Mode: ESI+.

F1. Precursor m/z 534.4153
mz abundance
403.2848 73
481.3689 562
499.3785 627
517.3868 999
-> Ion formula probably C32H56NO5+. Retention 70 s.

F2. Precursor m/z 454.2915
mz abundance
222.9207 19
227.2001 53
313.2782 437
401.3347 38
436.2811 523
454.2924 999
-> Ion formula probably C21H45NO7P+. A better scan would help confirm this. Retention 98 s.

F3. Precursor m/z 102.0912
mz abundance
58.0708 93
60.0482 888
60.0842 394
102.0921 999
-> Ion formula probably C5H12NO+. Retention 123 s.

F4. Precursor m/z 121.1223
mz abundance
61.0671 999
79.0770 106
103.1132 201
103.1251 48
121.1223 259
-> Ion formula probably C6H17O2+. Much of the strong signal is not assigned to this ion. Retention 182 s.

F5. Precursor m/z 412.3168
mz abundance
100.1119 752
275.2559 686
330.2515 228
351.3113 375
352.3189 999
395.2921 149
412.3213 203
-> Losses from the precursor: NH3 to 395.2921. By mass alone: 100.1119 C6H14N+. Retention 186 s.

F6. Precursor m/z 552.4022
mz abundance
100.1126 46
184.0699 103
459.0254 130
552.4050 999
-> Ion formula probably C28H59NO7P+. Retention 188 s.

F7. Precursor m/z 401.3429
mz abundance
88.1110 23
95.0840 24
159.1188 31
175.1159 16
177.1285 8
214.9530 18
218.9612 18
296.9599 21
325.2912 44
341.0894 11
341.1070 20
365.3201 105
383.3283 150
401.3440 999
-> Ion C27H45O2+, likely [M+H]+ of C27H44O2; structure open. Retention 223 s.

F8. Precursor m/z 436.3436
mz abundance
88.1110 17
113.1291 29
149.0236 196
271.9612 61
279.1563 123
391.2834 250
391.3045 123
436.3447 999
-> Ion formula C26H46NO4+; adduct and structure open. A better scan would help confirm this. Retention 224 s.

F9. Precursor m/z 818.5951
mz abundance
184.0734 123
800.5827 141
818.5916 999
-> Ion C44H85NO10P+, likely [M+H]+ of C44H84NO10P; structure open. Likely class: Glycerophospholipids. Retention 261 s.

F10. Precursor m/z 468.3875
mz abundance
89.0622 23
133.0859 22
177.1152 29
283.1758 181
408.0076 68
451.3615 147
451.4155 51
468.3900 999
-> Ion formula probably C24H54NO7+. A better scan would help confirm this. Retention 291 s.

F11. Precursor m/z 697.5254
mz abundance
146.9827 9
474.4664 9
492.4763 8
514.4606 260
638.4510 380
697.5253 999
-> Ion formula C37H75N2NaO6P+; adduct and structure open. Retention 304 s.

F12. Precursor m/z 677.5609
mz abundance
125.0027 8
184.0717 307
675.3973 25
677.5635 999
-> Ion formula probably C37H78N2O6P+. Another ion of the same compound would help confirm this. Retention 325 s.

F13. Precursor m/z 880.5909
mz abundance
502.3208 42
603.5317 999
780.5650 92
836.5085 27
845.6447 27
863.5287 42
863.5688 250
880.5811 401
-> Ion formula C45H87NO13P+; adduct and structure open. A better scan would help confirm this. Retention 348 s.

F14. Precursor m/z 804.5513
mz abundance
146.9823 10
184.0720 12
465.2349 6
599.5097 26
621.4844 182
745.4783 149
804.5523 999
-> Ion formula C44H80NNaO8P+; adduct and structure open. Retention 355 s.

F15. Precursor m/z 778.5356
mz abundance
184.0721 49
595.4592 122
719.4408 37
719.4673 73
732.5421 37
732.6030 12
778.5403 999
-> Ion formula probably C42H78NNaO8P+. Retention 364 s.

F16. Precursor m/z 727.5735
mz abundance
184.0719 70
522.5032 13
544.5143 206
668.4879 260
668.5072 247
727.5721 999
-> Ion formula probably C39H81N2NaO6P+. Retention 365 s.

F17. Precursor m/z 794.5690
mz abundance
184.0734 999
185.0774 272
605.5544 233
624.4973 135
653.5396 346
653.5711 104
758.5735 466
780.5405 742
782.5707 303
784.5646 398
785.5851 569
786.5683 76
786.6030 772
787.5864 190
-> Ion formula probably C45H81NO8P+. Retention 384 s.

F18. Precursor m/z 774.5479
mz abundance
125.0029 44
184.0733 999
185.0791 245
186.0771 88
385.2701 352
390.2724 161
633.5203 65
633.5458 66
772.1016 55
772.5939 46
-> Ion formula probably C45H77NO7P+. Retention 393 s.

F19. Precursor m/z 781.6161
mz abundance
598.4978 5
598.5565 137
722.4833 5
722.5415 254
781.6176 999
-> Ion formula probably C43H87N2NaO6P+. A better scan would help confirm this. Retention 430 s.

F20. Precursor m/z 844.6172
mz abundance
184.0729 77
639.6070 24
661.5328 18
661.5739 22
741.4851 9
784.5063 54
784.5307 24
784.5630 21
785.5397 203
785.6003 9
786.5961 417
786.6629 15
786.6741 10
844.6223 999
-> Ion C48H88NNaO7P+, likely [M+Na]+ of C48H88NO7P; structure open. Likely class: Glycerophospholipids. Retention 445 s.

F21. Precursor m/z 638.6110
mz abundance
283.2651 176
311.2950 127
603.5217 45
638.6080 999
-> Ion formula probably C40H80NO4+. A better scan would help confirm this. Retention 449 s.

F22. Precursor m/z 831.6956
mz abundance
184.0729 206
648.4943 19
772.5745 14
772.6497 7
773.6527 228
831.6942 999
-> A weak lead: SM 42:1;O3, C47H95N2O7P, [M+H]+. Retention 451 s.

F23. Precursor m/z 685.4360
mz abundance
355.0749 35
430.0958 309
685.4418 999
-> Ion formula probably C42H63NaO4P+. Another ion of the same compound would help confirm this. Retention 460 s.

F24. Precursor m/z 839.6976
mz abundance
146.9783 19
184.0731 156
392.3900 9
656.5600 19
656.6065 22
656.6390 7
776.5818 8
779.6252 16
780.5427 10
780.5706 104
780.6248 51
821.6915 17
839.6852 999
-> Ion formula probably C49H96N2O6P+. Retention 476 s.

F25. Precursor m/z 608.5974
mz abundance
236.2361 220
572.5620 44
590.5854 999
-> Ion formula C39H78NO3+; adduct and structure open. Retention 495 s.

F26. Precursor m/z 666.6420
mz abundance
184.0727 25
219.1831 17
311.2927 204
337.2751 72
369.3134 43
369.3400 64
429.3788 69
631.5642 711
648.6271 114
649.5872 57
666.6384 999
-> Ion formula probably C42H84NO4+. A better scan would help confirm this. Retention 496 s.

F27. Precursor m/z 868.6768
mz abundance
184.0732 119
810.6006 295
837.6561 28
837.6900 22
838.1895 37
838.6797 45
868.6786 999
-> A weak lead: PC 40:0, C48H96NO8P, [M+Na]+. Retention 497 s.

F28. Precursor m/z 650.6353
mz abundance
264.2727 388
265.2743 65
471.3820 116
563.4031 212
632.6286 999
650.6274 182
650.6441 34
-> Ion formula probably C42H82NO3+. What was isolated is the M+2 isotope of that ion. Retention 500 s.

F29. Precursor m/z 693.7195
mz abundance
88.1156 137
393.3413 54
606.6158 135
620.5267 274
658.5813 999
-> Reads as inorganic or metal-containing ion. Retention 516 s.

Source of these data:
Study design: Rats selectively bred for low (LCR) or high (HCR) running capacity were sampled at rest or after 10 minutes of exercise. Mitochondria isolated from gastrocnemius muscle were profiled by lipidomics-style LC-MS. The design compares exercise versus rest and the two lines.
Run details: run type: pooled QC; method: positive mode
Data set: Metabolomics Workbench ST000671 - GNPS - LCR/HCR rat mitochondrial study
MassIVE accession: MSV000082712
